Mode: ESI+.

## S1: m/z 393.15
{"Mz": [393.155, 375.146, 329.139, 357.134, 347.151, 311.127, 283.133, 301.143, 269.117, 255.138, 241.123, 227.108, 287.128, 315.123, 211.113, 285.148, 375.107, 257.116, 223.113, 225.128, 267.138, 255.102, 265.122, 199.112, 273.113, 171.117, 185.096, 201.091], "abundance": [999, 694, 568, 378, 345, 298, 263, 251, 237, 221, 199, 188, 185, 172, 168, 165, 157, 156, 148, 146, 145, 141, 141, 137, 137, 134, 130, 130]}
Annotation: Likely calcium adduct ion: CaC15H31NO6S+. (p = 0.68). Retention time: 268 s.

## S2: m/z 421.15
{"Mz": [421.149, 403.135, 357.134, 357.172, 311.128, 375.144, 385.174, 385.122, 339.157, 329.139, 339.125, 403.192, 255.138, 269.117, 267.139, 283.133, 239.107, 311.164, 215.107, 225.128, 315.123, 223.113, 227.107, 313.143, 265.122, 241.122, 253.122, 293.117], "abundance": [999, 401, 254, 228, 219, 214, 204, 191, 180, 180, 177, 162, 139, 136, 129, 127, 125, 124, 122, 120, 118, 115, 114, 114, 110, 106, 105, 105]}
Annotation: Unknown. Retention time: 271 s.

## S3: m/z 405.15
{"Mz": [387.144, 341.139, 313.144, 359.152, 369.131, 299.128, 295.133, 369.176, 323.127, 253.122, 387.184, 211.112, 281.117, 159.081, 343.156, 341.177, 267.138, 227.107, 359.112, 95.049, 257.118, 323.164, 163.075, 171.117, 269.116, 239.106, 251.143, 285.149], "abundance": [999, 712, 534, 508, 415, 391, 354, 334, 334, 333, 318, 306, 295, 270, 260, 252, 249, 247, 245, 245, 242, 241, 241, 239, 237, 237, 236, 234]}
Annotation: By mass alone: 171.117 C13H15+, 95.049 C6H7O+. Retention time: 272 s.

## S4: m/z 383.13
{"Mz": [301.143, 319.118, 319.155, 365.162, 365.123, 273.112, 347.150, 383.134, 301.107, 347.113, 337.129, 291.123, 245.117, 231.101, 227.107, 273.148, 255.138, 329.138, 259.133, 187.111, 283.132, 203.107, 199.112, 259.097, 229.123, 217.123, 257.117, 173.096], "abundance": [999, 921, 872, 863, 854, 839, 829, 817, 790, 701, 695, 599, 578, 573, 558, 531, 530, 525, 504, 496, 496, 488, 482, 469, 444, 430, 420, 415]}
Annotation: Likely calcium adduct ion: CaC18H28O4Cl+. (p = 0.71). Retention time: 273 s.

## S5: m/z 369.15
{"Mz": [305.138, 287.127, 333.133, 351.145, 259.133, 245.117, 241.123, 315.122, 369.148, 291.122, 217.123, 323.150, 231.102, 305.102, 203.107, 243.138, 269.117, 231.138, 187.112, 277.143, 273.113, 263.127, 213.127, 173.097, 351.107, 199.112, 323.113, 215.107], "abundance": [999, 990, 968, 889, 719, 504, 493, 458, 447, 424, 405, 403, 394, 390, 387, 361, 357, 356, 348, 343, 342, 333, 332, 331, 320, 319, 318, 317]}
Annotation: Not annotated. Retention time: 273 s.

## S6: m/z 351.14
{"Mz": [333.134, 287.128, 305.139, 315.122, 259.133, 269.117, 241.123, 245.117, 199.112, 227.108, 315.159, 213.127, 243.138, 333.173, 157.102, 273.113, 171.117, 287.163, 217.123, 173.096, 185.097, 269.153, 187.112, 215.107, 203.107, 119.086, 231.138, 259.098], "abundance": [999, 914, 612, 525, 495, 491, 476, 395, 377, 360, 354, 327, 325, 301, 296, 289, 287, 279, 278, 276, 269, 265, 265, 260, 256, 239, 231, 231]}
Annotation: Likely calcium adduct ion: CaC18H28O2Cl+. (p = 0.55). Retention time: 274 s.

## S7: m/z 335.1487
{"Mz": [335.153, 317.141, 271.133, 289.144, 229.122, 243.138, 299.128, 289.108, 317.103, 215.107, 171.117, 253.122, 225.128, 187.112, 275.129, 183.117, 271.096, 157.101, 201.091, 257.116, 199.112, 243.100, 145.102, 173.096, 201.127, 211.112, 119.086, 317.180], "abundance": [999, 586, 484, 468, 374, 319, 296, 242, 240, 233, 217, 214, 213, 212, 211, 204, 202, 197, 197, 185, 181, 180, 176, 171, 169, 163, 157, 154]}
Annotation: By mass alone: 171.117 C13H15+, 119.086 C9H11+. Retention time: 278 s.

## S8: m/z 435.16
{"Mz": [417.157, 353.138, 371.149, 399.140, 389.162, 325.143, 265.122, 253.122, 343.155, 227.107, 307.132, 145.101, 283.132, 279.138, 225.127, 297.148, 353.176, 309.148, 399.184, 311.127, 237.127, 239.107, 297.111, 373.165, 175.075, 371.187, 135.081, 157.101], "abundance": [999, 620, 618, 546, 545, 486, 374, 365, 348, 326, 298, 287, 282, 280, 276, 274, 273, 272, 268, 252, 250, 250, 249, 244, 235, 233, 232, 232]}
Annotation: By mass alone: 135.081 C9H11O+. Retention time: 278 s.

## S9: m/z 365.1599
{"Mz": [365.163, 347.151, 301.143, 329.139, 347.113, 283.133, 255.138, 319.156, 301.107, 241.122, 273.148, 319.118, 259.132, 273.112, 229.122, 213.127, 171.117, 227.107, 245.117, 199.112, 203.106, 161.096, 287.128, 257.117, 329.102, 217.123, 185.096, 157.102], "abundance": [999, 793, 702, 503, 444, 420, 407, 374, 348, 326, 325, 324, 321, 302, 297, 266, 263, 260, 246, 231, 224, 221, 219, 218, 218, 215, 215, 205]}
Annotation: By mass alone: 171.117 C13H15+. Retention time: 280 s.

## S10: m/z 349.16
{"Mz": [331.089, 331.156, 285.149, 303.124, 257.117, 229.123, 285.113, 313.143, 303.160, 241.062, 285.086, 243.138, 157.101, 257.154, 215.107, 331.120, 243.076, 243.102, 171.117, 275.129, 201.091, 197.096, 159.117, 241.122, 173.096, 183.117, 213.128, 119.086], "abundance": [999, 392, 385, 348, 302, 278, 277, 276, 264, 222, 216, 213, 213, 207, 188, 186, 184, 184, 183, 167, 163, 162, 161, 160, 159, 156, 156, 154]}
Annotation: Likely calcium adduct ion: CaC14H31NO4S+. (p = 0.51). Retention time: 282 s.

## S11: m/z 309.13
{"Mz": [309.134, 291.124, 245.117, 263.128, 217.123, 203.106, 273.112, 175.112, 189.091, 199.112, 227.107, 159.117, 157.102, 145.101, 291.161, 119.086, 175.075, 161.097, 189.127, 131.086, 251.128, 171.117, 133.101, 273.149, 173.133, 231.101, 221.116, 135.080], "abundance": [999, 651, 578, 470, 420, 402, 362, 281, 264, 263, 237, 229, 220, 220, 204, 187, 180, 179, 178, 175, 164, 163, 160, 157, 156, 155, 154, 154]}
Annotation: By mass alone: 171.117 C13H15+, 159.117 C12H15+, 135.080 C9H11O+, 133.101 C10H13+, 131.086 C10H11+, 119.086 C9H11+. Retention time: 284 s.

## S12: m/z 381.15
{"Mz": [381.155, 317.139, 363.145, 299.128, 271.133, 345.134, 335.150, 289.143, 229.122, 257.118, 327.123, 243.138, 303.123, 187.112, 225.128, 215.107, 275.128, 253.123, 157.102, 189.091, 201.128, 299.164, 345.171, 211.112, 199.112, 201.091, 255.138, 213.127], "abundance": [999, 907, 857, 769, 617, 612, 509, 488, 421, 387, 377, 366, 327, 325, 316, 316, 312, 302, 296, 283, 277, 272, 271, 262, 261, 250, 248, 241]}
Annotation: No annotation. Retention time: 285 s.

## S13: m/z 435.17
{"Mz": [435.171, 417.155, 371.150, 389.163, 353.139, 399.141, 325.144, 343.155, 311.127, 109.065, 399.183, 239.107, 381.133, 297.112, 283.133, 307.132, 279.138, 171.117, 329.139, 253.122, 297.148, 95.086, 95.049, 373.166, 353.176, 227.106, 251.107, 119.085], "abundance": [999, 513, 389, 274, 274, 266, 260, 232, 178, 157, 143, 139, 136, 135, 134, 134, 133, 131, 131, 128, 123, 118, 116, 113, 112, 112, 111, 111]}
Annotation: Reads as metal adduct ion. (p = 0.54). Retention time: 286 s.

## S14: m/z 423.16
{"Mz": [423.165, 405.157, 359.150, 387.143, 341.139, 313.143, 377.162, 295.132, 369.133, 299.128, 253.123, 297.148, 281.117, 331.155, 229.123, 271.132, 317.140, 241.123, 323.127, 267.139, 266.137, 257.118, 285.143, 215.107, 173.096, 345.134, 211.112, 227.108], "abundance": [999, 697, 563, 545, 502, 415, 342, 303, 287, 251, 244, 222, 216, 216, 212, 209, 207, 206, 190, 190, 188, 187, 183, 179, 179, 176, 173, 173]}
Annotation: Likely calcium adduct ion: CaC16H33NO7S+. A better scan would help confirm this. (p = 0.80). Retention time: 286 s.

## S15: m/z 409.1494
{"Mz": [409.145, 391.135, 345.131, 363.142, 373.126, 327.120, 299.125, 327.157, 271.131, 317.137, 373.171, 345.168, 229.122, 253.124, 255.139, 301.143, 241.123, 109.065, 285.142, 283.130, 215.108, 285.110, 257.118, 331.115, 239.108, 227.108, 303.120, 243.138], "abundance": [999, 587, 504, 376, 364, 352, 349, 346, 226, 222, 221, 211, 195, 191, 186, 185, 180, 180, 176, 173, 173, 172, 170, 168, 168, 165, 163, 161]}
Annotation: By mass alone: 109.065 C7H9O+. Retention time: 287 s.

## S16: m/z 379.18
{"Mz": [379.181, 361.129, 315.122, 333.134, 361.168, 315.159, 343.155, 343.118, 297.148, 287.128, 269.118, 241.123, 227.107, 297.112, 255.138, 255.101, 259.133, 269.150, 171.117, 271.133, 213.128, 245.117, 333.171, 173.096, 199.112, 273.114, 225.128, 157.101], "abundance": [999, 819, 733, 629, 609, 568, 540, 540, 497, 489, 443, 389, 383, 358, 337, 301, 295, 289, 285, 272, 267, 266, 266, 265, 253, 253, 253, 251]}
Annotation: By mass alone: 171.117 C13H15+. Retention time: 288 s.

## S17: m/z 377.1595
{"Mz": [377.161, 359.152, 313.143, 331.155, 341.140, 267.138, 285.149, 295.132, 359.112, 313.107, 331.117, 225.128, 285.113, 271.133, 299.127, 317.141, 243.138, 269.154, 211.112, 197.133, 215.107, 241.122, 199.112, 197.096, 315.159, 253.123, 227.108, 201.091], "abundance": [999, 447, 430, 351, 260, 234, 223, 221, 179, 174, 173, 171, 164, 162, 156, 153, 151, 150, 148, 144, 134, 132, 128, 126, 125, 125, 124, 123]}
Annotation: Unassigned. Retention time: 289 s.

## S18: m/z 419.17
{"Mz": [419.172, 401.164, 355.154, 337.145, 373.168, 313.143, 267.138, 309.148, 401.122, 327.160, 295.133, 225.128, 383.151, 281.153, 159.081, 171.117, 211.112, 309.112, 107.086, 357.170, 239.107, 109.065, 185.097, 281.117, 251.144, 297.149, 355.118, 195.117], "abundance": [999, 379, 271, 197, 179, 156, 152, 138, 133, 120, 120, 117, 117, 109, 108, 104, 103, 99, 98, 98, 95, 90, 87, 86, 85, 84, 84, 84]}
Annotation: By mass alone: 171.117 C13H15+, 109.065 C7H9O+, 107.086 C8H11+. Retention time: 291 s.

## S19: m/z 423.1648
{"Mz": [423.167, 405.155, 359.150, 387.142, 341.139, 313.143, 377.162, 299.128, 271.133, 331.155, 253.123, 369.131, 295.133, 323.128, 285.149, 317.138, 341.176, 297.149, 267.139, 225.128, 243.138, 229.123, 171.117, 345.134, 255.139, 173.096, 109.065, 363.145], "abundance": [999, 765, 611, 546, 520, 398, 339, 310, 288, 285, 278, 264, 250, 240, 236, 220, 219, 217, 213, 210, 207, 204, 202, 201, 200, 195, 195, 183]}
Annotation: By mass alone: 171.117 C13H15+, 109.065 C7H9O+. Retention time: 293 s.

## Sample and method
Source given for the study: environmental samples
Instrument: Q Exactive
Preparation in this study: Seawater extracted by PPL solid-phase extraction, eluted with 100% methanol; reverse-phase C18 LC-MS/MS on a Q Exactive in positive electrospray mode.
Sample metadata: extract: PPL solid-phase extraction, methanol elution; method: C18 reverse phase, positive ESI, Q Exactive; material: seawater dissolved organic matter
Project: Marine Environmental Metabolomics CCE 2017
